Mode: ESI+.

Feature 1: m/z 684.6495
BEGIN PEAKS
1) 107.086; I=0.03
2) 109.107; I=0.02
3) 121.103; I=0.04
4) 247.244; I=0.02
5) 252.270; I=0.12 [C17H34N+]
6) 254.280; I=0.02
7) 264.270; I=0.35 [C18H34N+]
8) 265.254; I=0.18 [C18H33O+]
9) 266.254; I=0.03
10) 270.279; I=0.08 [C17H36NO+]
11) 282.279; I=1.00 [C18H36NO+]
12) 283.281; I=0.21
13) 284.287; I=0.03
14) 300.290; I=0.40 [C18H38NO2+]
15) 301.287; I=0.07
16) 313.280; I=0.03
17) 318.299; I=0.05
18) 319.313; I=0.02
19) 335.255; I=0.02
20) 384.380; I=0.06
21) 385.387; I=0.03
22) 426.390; I=0.03
23) 630.621; I=0.03
24) 648.628; I=0.10 [C42H82NO3+]
25) 649.630; I=0.05
26) 666.641; I=0.34 [C42H84NO4+]
27) 667.645; I=0.18
28) 668.644; I=0.03
29) 684.649; I=0.02 [precursor]
END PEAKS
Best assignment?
A weak lead: Cer 42:0;O4, C42H85NO5, [M+H]+. Confidence 0.53. Observed at 553 s.

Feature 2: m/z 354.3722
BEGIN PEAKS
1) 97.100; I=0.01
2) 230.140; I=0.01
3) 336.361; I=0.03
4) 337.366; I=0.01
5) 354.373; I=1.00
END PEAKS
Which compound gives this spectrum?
Tentative composition C23H48NO+. A better scan would help confirm this. Observed at 573 s.

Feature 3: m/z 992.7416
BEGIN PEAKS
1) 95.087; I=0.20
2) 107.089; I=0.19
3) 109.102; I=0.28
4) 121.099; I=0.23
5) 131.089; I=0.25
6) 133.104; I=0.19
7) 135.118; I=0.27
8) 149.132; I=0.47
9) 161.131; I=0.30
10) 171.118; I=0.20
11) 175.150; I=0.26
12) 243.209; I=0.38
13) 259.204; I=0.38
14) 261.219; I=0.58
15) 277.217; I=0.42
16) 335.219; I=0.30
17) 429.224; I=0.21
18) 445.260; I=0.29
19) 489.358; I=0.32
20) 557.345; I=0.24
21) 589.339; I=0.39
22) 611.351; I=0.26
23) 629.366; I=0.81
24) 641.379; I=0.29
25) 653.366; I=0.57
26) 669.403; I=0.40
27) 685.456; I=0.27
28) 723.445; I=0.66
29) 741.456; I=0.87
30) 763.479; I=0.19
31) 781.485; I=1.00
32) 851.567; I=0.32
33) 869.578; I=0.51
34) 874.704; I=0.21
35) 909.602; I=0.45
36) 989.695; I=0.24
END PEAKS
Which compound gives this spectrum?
Fragments with one fitting formula: 171.118 C13H15+. No confident formula. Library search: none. Observed at 553 s.

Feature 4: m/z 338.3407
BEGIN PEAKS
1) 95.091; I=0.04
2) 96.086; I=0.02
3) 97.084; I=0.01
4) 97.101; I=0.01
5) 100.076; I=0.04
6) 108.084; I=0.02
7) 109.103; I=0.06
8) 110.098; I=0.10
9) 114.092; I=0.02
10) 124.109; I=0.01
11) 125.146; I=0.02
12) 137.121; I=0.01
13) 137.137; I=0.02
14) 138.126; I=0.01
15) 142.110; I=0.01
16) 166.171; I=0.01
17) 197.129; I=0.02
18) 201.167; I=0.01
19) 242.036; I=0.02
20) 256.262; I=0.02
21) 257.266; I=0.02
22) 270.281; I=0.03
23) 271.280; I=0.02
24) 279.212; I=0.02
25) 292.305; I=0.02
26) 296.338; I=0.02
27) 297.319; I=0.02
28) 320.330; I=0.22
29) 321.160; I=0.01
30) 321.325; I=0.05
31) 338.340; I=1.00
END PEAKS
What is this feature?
Fragments with one fitting formula: 114.092 C6H12NO+, 100.076 C5H10NO+, 97.101 C7H13+. No confident formula. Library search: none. Observed at 544 s.

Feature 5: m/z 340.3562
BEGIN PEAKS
1) 95.084; I=0.01
2) 97.103; I=0.01
3) 98.097; I=0.01 [C6H12N+]
4) 109.105; I=0.01
5) 140.144; I=0.01 [C9H18N+]
6) 144.143; I=0.01
7) 180.180; I=0.01
8) 212.244; I=0.01
9) 256.265; I=0.01 [C16H34NO+]
10) 266.286; I=0.01 [C18H36N+]
11) 294.316; I=0.01 [C20H40N+]
12) 308.328; I=0.01
13) 322.346; I=0.14 [C22H44N+]
14) 323.345; I=0.02
15) 340.356; I=1.00 [precursor]
END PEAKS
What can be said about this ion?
C22H46NO+; most likely C22H45NO as [M+H]+. No structure assigned. Confidence 0.89. Observed at 562 s.
Possible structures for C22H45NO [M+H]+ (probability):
2-[[(Z)-icos-11-enyl]amino]ethanol, CCCCCCCCC=CCCCCCCCCCCNCCO (28%)
3-(nonadec-1-enylamino)propan-1-ol, CCCCCCCCCCCCCCCCCC=CNCCCO (6%)
CCCCCCCCCCCCCCCCC1CCC(O)C(C)N1 (in silico) (3%)
not listed (63%)

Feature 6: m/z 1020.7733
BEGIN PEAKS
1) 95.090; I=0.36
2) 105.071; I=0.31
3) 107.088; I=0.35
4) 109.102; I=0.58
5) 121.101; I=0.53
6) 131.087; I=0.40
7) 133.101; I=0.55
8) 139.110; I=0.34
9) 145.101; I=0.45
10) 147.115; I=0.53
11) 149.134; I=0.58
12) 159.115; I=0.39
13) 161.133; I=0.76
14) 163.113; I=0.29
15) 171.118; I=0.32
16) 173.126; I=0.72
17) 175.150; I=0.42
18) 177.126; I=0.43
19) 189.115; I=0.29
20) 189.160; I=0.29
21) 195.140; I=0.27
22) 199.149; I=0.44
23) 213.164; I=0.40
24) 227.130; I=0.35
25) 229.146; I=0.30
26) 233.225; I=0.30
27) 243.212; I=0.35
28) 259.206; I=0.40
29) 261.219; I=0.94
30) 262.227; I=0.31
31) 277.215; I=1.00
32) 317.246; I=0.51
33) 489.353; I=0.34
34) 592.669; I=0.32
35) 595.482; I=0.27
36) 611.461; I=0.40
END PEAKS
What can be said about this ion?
Fragments with one fitting formula: 171.118 C13H15+, 161.133 C12H17+, 149.134 C11H17+, 145.101 C11H13+, 133.101 C10H13+, 121.101 C9H13+, 109.102 C8H13+. No confident formula. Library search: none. Observed at 551 s.

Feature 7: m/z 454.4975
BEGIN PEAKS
1) 282.312; I=0.06
2) 283.314; I=0.03
3) 300.326; I=1.00 [C19H42NO+]
4) 301.329; I=0.19
5) 452.516; I=0.11
END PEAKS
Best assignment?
Tentative composition C30H64NO+. Confidence 0.81. Observed at 546 s.

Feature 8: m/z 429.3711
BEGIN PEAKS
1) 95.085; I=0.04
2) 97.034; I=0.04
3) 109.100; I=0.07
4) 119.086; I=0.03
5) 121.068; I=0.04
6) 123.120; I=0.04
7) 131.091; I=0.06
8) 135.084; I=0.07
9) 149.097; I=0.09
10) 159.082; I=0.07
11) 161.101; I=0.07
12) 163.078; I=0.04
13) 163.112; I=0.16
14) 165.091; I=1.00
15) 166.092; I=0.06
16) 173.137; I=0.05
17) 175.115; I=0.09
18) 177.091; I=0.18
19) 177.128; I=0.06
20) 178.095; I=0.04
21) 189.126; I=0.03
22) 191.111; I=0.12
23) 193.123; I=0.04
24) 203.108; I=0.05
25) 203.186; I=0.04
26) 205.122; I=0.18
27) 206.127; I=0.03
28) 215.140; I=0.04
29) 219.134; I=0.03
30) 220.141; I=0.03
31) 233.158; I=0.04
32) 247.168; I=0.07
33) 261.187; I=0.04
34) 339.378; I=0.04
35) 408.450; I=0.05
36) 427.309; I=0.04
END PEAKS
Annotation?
Tentative formulas, best first: C29H49O2+ (44% of fragment height). If C29H49O2+: main product ions: 205.122 C13H17O2+, 177.128 C12H17O+, 177.091 C11H13O2+, 165.091 C10H13O2+, 163.112 C11H15O+, 149.097 C10H13O+. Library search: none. Observed at 546 s.

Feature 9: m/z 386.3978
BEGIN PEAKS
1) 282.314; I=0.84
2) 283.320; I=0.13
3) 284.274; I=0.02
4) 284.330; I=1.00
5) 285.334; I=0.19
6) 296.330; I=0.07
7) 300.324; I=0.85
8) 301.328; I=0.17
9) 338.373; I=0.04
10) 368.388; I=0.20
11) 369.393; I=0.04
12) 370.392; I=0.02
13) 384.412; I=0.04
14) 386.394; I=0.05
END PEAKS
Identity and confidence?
Tentative composition C24H52NO2+. Another ion of the same compound would help confirm this. Observed at 560 s.

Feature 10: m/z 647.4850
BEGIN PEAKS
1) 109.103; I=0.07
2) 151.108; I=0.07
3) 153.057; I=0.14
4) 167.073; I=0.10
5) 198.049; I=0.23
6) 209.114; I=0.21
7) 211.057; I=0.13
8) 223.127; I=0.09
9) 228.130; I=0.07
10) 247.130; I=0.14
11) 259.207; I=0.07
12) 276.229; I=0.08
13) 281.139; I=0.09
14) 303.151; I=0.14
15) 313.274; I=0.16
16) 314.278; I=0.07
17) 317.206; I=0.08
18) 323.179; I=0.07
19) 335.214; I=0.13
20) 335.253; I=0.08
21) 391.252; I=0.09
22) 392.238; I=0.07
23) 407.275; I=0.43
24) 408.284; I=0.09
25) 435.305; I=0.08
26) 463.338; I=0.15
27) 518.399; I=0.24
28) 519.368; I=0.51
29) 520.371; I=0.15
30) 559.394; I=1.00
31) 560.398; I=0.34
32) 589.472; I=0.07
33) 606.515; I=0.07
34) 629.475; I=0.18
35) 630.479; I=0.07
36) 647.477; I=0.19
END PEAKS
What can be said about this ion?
Neutral losses: H2O to 629.475. Tentative formulas, best first: C34H67N2O9+ (87% of fragment height). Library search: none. Observed at 550 s.

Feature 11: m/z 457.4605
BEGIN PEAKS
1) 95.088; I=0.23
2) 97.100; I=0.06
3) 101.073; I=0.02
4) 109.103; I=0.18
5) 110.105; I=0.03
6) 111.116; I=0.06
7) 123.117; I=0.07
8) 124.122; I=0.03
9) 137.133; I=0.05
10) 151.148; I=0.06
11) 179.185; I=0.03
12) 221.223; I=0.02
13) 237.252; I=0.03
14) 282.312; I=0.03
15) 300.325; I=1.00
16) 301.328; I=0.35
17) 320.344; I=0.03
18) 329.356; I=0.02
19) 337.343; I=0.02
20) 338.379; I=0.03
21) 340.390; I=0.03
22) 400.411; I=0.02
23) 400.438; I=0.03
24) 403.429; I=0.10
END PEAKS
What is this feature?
Fragments with one fitting formula: 151.148 C11H19+, 123.117 C9H15+, 111.116 C8H15+. No confident formula. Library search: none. Observed at 560 s.

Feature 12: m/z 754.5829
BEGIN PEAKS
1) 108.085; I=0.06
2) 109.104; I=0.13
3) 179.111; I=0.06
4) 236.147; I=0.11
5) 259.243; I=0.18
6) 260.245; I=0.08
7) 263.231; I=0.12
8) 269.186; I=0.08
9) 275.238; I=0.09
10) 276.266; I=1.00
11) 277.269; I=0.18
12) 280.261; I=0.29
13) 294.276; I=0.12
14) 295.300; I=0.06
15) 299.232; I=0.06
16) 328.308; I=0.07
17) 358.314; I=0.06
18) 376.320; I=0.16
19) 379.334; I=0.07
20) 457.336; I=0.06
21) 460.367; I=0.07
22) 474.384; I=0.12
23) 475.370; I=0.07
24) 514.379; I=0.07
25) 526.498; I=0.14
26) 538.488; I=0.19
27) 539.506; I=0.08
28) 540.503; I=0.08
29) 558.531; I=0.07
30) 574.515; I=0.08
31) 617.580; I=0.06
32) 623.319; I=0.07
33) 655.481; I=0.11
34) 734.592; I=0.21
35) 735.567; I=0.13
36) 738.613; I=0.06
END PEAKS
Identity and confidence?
The ion is C43H80NO9+. A better scan would help confirm this. Observed at 545 s.

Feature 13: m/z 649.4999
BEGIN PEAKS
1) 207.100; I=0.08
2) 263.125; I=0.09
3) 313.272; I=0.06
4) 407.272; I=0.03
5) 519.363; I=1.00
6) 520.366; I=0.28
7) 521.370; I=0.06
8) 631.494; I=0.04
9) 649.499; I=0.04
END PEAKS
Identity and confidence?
Tentative composition C37H70NaO7+. A better scan would help confirm this. Observed at 567 s.

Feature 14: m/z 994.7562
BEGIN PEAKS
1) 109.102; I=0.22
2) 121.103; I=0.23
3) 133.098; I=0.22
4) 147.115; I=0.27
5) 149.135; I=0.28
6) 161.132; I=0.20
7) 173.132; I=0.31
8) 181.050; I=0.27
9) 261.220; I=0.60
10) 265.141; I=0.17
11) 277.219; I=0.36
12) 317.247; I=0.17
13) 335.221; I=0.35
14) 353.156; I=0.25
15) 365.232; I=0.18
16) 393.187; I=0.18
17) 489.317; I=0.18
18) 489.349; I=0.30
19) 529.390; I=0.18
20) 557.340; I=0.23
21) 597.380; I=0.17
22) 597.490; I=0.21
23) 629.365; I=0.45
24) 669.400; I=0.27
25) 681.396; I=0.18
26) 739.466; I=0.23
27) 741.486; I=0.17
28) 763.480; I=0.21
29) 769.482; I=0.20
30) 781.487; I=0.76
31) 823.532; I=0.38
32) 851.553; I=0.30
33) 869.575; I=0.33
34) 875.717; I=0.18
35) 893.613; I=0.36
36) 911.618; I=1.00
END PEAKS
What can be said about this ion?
Fragments with one fitting formula: 173.132 C13H17+, 161.132 C12H17+. No confident formula. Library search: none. Observed at 562 s.

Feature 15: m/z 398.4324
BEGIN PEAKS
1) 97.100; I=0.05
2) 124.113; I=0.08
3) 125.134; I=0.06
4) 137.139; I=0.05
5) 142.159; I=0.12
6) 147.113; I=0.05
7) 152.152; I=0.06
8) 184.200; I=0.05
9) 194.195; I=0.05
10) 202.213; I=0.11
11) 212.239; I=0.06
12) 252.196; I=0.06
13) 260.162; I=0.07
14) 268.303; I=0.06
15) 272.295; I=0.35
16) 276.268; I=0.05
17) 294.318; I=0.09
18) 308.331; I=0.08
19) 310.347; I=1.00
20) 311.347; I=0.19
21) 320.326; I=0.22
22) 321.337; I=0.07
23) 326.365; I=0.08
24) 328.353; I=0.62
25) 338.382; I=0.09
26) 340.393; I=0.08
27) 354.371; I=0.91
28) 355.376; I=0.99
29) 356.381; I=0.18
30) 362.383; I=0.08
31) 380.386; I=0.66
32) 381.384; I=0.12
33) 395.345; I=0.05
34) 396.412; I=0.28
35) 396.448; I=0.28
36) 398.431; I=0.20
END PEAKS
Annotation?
Fragments with one fitting formula: 147.113 C6H15N2O2+, 142.159 C9H20N+. No confident formula. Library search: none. Observed at 559 s.

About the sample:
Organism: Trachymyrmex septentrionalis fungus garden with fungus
Instrument: maXis
Sample: material: fungus garden; extract: dichloromethane-methanol 2:1; strain: JKS1884; method: C18 reverse phase, ESI positive, maXis Q-TOF
Dataset: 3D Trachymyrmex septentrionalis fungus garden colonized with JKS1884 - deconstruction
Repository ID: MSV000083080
